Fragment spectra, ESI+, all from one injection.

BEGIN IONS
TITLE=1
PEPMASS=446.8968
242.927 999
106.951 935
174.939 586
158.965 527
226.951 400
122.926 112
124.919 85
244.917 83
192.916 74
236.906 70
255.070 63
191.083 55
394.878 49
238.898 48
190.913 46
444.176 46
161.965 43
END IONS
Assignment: Likely inorganic or metal-containing ion. Estimated probability 0.80. RT = 0.9 min

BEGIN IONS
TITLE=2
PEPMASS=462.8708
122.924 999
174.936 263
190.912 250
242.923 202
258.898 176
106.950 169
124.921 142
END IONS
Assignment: Likely inorganic or metal-containing ion. Estimated probability 0.80. RT = 1.0 min

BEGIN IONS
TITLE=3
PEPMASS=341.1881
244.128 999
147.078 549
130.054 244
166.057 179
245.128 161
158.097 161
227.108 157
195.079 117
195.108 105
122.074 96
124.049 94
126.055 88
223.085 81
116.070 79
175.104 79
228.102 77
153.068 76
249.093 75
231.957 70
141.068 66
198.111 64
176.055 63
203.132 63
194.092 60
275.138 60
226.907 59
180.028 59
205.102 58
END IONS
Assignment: By mass alone: 116.070 C5H10NO2+. RT = 2.0 min

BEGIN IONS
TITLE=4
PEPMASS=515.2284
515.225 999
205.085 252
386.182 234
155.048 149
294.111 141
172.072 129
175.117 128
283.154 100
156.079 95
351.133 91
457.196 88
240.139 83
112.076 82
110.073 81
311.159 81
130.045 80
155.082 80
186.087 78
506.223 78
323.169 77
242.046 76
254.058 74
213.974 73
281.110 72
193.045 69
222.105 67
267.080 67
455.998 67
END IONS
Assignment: Precursor loses C5H7NO3 to 386.182. RT = 2.2 min

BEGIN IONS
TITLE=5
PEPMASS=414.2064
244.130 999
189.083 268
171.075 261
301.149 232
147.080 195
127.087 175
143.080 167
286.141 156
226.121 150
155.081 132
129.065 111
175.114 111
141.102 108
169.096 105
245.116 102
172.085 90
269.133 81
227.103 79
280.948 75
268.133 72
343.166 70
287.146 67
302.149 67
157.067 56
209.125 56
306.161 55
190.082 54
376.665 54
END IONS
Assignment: Candidate ion formulas, none certain: C19H32N3O5S+ (97% of fragment height). RT = 2.6 min

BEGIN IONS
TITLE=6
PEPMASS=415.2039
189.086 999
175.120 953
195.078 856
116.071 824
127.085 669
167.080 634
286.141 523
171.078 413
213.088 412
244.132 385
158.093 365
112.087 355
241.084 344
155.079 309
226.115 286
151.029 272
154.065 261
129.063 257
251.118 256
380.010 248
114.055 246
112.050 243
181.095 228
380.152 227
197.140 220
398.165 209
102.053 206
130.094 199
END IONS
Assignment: By mass alone: 116.071 C5H10NO2+, 102.053 C4H8NO2+. RT = 2.7 min

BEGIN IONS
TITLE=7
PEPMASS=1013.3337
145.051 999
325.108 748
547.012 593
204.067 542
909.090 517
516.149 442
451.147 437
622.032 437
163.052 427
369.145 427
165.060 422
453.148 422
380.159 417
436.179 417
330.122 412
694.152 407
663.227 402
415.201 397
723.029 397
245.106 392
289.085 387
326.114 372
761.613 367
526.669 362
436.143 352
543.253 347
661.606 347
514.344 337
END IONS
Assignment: Tentative composition C42H61O28+. Estimated probability 0.57. RT = 2.8 min.
Peak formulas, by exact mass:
- 145.051: C6H9O4+
- 289.085: C19H13O3+
- 325.108: C19H17O5+
- 369.145: C25H21O3+
- 415.201: C31H27O+
- 723.029: C21H23O28+

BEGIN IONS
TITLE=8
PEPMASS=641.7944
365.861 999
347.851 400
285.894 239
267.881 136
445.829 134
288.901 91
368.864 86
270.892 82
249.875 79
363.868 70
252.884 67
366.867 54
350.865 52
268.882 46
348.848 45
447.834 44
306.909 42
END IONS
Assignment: Likely inorganic or metal-containing ion. Estimated probability 0.80. RT = 4.0 min

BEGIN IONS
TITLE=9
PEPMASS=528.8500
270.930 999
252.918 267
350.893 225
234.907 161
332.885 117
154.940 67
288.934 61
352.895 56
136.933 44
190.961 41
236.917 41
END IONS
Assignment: Likely inorganic or metal-containing ion. Estimated probability 0.80. RT = 4.5 min

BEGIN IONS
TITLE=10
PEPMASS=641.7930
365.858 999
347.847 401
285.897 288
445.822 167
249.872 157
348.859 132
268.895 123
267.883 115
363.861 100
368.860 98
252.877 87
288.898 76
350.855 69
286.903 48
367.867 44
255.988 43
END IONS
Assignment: Likely inorganic or metal-containing ion. Estimated probability 0.80. RT = 4.6 min

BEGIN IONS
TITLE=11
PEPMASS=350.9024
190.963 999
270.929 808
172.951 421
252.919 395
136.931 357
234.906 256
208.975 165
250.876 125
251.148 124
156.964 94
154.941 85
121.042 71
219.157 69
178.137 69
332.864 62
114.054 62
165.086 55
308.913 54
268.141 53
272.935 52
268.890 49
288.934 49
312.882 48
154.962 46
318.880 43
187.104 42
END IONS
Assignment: Likely inorganic or metal-containing ion. Estimated probability 0.80. RT = 4.6 min

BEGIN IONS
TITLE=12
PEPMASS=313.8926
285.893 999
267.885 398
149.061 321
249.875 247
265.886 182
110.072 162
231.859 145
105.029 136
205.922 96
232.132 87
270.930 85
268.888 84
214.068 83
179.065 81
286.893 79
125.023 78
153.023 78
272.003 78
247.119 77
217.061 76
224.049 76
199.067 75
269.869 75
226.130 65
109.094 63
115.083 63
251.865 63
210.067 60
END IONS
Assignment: Precursor loses CH2O2 to 267.885, CH2O2 + H2O to 249.875. RT = 4.6 min

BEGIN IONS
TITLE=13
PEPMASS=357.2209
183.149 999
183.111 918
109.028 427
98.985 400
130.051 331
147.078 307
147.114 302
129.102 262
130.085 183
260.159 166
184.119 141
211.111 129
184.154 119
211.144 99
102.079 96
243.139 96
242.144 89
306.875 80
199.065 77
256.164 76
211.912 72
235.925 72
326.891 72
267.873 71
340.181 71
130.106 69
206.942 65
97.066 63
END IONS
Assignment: Candidate ion formulas, none certain: C18H33N2O3S+ (84% of fragment height). By mass alone: 97.066 C6H9O+. RT = 4.9 min

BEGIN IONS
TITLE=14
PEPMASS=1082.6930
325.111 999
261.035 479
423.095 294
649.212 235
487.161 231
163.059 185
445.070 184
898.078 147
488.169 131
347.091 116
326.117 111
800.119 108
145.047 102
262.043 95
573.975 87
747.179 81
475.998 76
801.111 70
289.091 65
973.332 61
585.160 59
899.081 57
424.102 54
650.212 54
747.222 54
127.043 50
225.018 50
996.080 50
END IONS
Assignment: Tentative composition C58H100NO17+. Estimated probability 0.51. RT = 5.7 min.
Peak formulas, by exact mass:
- 163.059: C6H11O5+
- 262.043: C5H12NO11+
- 289.091: C12H17O8+
- 325.111: C12H21O10+
- 347.091: C21H15O5+

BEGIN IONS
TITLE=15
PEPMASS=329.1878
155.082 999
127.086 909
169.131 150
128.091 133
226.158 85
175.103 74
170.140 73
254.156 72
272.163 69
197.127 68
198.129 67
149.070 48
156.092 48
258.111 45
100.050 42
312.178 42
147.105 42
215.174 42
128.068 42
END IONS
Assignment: Candidate ion formulas, none certain: C19H25N2O3+ (78% of fragment height). RT = 5.9 min

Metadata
Study organism: Colostethus panamansis
MS platform: maXis
This injection: medium: R2A broth; setting: dorsal skin; extract: ethyl acetate
Project: 3D molecular cartography of the Panamanian rocket frog Colostethus panamansis (Dendrobatidae)
